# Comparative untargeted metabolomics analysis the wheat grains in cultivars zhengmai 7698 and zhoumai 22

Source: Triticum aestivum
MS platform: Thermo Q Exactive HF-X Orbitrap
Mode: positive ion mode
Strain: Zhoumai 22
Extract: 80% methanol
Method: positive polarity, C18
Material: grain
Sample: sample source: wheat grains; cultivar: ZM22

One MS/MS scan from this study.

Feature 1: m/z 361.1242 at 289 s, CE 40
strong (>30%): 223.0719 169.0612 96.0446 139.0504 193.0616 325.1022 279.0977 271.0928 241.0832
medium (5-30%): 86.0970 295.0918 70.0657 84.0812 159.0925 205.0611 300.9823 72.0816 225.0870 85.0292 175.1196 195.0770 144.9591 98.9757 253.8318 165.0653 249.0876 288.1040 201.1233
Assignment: Ranked ion formulas (unconfirmed): C14H21N2O9+ (score 0.67, explains 83%). Top candidate: [M+H]+ of C14H20N2O9. Assuming C14H21N2O9+: main product ions: 279.0977 C13H15N2O5+, 271.0928 C11H15N2O6+, 249.0876 C12H13N2O4+, 241.0832 C10H13N2O5+, 225.0870 C10H13N2O4+, 223.0719 C10H11N2O4+, 201.1233 C9H17N2O3+, 195.0770 C9H11N2O3+, 193.0616 C9H9N2O3+, 169.0612 C7H9N2O3+, 159.0925 C10H11N2+, 139.0504 C6H7N2O2+, 96.0446 C5H6NO+, 86.0970 C5H12N+, 85.0292 C4H5O2+, 84.0812 C5H10N+, 72.0816 C4H10N+, 70.0657 C4H8N+. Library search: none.
